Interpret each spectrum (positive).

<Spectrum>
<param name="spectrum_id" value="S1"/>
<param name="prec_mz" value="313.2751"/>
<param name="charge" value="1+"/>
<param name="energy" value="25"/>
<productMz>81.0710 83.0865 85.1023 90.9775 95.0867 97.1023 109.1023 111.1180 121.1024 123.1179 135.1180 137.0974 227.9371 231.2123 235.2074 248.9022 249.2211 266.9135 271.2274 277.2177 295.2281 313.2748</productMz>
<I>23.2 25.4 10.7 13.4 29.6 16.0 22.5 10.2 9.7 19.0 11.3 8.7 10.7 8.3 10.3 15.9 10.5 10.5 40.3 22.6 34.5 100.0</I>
<label>"C6H9+" "C6H11+" "C6H13+" "" "C7H11+" "C7H13+" "C8H13+" "C8H15+" "C9H13+" "C9H15+" "C10H15+" "C9H13O+" "" "C17H27+ loss of C2H10O3" "C16H27O+ loss of C3H10O2" "" "" "" "" "" "" "precursor"</label>
</Spectrum>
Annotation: The ion is C19H37O3+. Possibly formed in the source. Confidence 0.99. The spectrum may be mixed. Retention time: 1377 s.

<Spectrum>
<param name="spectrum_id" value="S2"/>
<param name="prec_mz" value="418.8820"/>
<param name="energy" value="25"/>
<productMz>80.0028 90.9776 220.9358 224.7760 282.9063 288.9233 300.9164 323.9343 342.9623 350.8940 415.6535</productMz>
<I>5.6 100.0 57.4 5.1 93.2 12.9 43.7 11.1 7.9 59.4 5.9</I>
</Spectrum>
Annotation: Reads as inorganic or metal-containing ion. Confidence 0.80. Retention time: 1377 s.

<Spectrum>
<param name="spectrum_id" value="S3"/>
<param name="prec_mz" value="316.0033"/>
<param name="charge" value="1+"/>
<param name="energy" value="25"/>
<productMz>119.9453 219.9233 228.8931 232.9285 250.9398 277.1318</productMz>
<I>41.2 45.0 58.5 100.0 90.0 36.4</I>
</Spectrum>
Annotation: Reads as inorganic or metal-containing ion. Confidence 0.80. Retention time: 1377 s.

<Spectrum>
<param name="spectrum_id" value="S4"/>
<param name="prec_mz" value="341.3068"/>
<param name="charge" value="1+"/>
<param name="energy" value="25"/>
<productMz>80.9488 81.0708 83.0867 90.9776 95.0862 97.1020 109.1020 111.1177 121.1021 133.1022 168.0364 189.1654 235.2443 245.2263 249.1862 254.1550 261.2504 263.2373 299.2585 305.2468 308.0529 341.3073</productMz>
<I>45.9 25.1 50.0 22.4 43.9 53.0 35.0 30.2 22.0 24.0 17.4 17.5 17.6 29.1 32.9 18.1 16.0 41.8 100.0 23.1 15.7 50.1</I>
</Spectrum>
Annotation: Best ion formula, uncertain: C21H41O3+. The spectrum may be mixed. Retention time: 1377 s.

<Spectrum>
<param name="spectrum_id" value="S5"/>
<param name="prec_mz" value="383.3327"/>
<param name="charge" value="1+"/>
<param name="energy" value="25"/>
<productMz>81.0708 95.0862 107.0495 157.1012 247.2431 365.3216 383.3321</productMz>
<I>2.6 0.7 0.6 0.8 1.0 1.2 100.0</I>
<label>"C6H9+" "C7H11+" "C7H7O+" "" "C18H31+" "" "precursor"</label>
</Spectrum>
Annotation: [M+H]+ of C27H42O; best candidate, uncertain: 3,5-cholestadien-7-one, CC(C)CCCC(C)C1CCC2C3C(=O)C=C4C=CCCC4(C)C3CCC12C. Confidence 0.51. Retention time: 1378 s.
Ranked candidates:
  51% 3,5-cholestadien-7-one, CC(C)CCCC(C)C1CCC2C3C(=O)C=C4C=CCCC4(C)C3CCC12C as [M+H]+
  13% CC(C)CCCC(C)C1CCC2C3=CC=C4CC(=O)CCC4(C)C3CCC21C as [M+H]+
  4% 7-Oxocholesterol, CC(C)CCCC(C)C1CCC2C3C(=O)C=C4CC(O)CCC4(C)C3CCC12C as [M+H-H2O]+
  4% CC(C)CCCC(C)C1CCC2C3C(C=O)=C4C=CCCC4(C)C3CCC12C as [M+H]+
  28% none of these

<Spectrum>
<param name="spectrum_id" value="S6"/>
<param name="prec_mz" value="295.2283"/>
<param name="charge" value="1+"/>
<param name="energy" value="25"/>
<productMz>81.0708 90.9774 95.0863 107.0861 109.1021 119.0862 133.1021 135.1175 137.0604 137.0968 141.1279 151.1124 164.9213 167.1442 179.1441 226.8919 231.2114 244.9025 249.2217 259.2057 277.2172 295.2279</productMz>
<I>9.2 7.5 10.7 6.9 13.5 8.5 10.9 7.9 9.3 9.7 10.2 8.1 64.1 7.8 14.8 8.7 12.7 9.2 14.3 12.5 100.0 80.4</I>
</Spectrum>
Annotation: The ion is C18H31O3+. Retention time: 1378 s.

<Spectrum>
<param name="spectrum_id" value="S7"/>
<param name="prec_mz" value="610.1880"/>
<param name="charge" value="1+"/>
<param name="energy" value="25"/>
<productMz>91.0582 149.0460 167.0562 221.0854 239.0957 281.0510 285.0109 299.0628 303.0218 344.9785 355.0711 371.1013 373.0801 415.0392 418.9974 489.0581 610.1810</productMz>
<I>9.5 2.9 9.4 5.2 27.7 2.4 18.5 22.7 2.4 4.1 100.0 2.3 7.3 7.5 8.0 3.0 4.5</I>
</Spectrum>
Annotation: Reads as siloxane background ion. Confidence 0.95. Retention time: 1378 s.

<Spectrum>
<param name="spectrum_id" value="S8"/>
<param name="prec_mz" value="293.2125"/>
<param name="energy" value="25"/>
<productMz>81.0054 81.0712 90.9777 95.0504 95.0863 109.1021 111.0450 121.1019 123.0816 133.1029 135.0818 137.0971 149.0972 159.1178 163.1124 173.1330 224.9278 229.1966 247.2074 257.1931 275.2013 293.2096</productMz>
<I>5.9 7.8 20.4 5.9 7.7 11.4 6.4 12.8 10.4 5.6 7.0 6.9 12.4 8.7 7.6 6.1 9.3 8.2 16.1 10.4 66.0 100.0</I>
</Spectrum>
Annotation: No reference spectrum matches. Formula: undetermined. Mass differences fit 2 H2O to 257.1931, CH2O2 to 247.2074, CH2O2 + H2O to 229.1966. Fragments with one fitting formula: 159.1178 C12H15+, 149.0972 C10H13O+, 137.0971 C9H13O+, 135.0818 C9H11O+, 133.1029 C10H13+, 123.0816 C8H11O+, 121.1019 C9H13+, 111.0450 C6H7O2+, 109.1021 C8H13+, 95.0863 C7H11+, 95.0504 C6H7O+, 81.0712 C6H9+. Retention time: 1378 s.

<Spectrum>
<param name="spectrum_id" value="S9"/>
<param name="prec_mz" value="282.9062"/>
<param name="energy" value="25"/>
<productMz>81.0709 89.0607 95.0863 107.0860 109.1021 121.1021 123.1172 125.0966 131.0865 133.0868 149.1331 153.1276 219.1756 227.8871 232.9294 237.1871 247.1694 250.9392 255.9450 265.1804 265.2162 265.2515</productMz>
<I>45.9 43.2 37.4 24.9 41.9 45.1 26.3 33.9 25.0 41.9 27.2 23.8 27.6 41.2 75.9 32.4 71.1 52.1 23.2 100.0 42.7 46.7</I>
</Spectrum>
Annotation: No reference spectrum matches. Formula: undetermined. Fragments with one fitting formula: 81.0709 C6H9+. The spectrum may be mixed. Retention time: 1379 s.

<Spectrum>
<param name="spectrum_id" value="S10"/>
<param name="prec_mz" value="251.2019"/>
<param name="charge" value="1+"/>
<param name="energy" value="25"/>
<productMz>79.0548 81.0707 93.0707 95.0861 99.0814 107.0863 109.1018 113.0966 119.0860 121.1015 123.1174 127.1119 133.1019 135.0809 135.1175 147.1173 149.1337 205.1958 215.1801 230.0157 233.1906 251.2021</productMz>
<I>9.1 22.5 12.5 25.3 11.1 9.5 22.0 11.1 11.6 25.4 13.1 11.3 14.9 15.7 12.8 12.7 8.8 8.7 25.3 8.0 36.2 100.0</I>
<label>"C6H7+" "C6H9+" "C7H9+" "C7H11+" "C6H11O+" "C8H11+" "C8H13+" "C7H13O+" "C9H11+" "C9H13+" "C9H15+" "C8H15O+" "C10H13+" "C9H11O+" "C10H15+" "C11H15+" "C11H17+" "C15H25+ loss of CH2O2" "" "" "" "precursor"</label>
</Spectrum>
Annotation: The ion is C16H27O2+. Confidence 1.00. Retention time: 1379 s.

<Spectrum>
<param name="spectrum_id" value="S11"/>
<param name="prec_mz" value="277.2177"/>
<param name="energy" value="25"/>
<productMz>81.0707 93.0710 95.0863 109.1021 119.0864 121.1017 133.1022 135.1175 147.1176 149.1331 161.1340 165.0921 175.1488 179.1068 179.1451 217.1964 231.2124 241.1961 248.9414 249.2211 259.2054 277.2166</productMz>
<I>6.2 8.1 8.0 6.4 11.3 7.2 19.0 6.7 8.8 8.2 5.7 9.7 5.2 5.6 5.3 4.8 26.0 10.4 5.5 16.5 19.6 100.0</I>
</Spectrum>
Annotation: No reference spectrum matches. Formula: undetermined. Mass differences fit CH2O2 to 231.2124, C2H4O2 to 217.1964. Fragments with one fitting formula: 161.1340 C12H17+, 147.1176 C11H15+, 135.1175 C10H15+, 133.1022 C10H13+, 121.1017 C9H13+, 119.0864 C9H11+, 109.1021 C8H13+, 95.0863 C7H11+, 93.0710 C7H9+, 81.0707 C6H9+. Retention time: 1379 s.

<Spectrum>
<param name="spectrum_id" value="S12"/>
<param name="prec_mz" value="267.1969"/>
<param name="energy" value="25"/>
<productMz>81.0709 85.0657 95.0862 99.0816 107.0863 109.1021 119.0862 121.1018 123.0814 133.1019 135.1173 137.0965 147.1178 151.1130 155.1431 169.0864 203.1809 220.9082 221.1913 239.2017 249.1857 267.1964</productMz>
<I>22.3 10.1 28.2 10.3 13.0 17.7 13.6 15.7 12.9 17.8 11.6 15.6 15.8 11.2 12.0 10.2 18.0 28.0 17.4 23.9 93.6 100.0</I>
<label>"C6H9+" "C5H9O+" "C7H11+" "C6H11O+" "C8H11+" "C8H13+" "C9H11+" "C9H13+" "C8H11O+" "C10H13+" "C10H15+" "C9H13O+" "C11H15+" "C10H15O+" "" "C9H13O3+ loss of C7H14" "C15H23+ loss of CH2O2 + H2O" "" "C15H25O+ loss of CH2O2" "C15H27O2+ loss of CO" "" "precursor"</label>
</Spectrum>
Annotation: The ion is C16H27O3+. Confidence 1.00. Retention time: 1380 s.

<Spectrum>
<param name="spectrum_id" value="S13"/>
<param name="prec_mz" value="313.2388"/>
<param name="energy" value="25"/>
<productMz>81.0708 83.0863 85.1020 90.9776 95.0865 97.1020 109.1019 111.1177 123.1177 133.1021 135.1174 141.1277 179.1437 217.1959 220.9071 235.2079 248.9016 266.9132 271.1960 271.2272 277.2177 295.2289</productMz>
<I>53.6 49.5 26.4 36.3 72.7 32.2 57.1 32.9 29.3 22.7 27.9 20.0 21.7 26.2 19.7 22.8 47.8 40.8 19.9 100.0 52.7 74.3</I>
<label>"C6H9+" "C6H11+" "C6H13+" "" "C7H11+" "C7H13+" "C8H13+" "C8H15+" "C9H15+" "C10H13+" "C10H15+" "C9H17O+" "C12H19O+" "C16H25+ loss of C2H8O4" "" "C16H27O+ loss of C2H6O3" "" "" "" "" "C18H29O2+ loss of 2 H2O" "C18H31O3+ loss of H2O"</label>
</Spectrum>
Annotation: The ion is C18H33O4+. Confidence 0.98. The spectrum may be mixed. Retention time: 1380 s.

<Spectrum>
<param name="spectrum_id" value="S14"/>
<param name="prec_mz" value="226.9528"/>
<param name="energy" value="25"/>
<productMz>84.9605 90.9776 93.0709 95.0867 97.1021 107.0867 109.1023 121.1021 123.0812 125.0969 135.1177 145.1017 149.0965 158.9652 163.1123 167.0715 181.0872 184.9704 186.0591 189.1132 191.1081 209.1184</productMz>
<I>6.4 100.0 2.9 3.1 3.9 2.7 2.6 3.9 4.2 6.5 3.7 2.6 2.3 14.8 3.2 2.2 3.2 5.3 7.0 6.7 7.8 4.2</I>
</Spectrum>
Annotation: Likely salt cluster ion: C3HO4F3Na3+. Confidence 0.97. The spectrum may be mixed. Retention time: 1380 s.

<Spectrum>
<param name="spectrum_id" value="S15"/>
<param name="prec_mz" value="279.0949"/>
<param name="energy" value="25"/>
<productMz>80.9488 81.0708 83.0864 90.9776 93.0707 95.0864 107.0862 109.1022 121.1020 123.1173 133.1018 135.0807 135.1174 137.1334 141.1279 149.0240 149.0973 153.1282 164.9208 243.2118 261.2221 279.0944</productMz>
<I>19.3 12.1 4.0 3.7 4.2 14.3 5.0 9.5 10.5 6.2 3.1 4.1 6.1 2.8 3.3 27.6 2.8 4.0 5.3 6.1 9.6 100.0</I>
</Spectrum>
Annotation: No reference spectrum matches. Formula: undetermined. Fragments with one fitting formula: 95.0864 C7H11+, 93.0707 C7H9+, 83.0864 C6H11+, 81.0708 C6H9+. The spectrum may be mixed. Retention time: 1380 s.

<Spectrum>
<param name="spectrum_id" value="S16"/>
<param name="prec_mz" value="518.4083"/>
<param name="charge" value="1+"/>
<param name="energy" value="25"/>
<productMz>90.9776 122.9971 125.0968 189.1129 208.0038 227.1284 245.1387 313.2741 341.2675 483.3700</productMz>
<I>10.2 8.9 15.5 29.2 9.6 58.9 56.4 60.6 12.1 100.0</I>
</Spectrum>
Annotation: The ion is C28H56NO7+. This scan alone may not settle the call. Retention time: 1381 s.

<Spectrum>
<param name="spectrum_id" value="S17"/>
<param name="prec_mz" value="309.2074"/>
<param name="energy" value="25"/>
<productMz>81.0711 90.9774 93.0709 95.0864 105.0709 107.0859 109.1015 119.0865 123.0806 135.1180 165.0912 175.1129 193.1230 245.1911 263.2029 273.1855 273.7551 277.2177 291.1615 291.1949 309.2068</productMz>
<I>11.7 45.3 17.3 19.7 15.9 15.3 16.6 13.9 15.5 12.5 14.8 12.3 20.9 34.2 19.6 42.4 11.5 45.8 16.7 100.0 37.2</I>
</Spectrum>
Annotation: The ion is C18H29O4+. The spectrum may be mixed. Retention time: 1381 s.

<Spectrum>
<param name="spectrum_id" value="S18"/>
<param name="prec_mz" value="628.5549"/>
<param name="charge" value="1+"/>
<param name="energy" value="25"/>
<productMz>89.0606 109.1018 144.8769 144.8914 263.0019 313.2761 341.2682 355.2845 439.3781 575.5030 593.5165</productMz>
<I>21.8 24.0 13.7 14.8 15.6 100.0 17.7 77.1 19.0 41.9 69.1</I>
<label>"" "C8H13+" "" "" "" "C19H37O3+" "" "" "" "" "C37H69O5+ loss of H2O + NH3"</label>
</Spectrum>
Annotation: C37H74NO6+; most likely C37H70O6 as [M+NH4]+. No structure assigned. This scan alone may not settle the call. Confidence 0.86. Retention time: 1381 s.

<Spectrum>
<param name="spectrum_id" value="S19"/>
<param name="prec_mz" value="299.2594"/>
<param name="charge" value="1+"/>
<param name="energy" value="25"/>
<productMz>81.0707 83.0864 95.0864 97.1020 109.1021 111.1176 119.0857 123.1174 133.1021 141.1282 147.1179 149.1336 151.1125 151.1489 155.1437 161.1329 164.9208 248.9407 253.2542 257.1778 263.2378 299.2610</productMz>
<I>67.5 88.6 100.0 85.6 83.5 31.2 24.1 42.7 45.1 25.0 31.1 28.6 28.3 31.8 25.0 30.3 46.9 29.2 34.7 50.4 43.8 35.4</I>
<label>"C6H9+" "C6H11+" "C7H11+" "C7H13+" "C8H13+" "C8H15+" "C9H11+" "C9H15+" "C10H13+" "C9H17O+" "C11H15+" "C11H17+" "C10H15O+" "C11H19+" "C10H19O+" "C12H17+" "" "" "C17H33O+ loss of CH2O2" "" "" "precursor"</label>
</Spectrum>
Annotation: C18H35O3+; most likely C18H34O3 as [M+H]+. No structure assigned. Confidence 0.77. The spectrum may be mixed. Retention time: 1381 s.
Ranked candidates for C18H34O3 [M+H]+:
  7% FA 18:1+1O, CCCCCCCCC1OC1CCCCCCCC(=O)O
  5% 10-Oxooctadecanoic acid, CCCCCCCCC(=O)CCCCCCCCC(=O)O
  4% 12-Oxooctadecanoic acid, CCCCCCC(=O)CCCCCCCCCCC(=O)O
  84% none of these

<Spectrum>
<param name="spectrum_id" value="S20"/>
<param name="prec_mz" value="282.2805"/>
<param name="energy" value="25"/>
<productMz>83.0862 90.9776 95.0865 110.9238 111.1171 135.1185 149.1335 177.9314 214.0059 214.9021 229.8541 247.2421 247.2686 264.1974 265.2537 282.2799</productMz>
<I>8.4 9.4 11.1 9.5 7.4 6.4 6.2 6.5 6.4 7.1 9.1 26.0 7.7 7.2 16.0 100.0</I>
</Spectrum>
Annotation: The ion is C18H36NO+. Retention time: 1382 s.

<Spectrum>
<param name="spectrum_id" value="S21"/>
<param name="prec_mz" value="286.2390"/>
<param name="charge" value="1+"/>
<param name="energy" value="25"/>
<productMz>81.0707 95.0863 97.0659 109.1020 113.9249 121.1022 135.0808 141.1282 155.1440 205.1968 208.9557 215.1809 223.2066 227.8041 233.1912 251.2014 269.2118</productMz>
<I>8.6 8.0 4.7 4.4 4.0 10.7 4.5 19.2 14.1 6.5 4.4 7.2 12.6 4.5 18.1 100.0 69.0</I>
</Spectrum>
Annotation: C16H32NO3+; most likely C16H28O3 as [M+NH4]+. No structure assigned. Retention time: 1382 s.

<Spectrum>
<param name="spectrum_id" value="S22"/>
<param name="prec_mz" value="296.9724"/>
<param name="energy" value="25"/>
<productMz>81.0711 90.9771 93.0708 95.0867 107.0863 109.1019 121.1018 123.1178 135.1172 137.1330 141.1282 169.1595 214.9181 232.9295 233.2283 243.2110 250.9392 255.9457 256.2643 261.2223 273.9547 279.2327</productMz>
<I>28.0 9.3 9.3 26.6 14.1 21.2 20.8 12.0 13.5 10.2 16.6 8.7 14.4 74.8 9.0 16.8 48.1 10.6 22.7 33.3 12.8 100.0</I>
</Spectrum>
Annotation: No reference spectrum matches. Formula: undetermined. Fragments with one fitting formula: 95.0867 C7H11+, 93.0708 C7H9+, 81.0711 C6H9+. The spectrum may be mixed. Retention time: 1382 s.

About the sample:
Organism or sample type: Mus musculus
MS platform: Thermo Q Exactive Plus Orbitrap
This injection: time: 16 weeks; genotype: LBP overexpression knock-in (LBP KI/KI); method: positive mode, reversed phase C18; material: liver; treatment: high-fat diet; chromatography: Reversed phase; ACQUITY UPLC CSH C18 (100 x 2.1mm,1.7um)
Study: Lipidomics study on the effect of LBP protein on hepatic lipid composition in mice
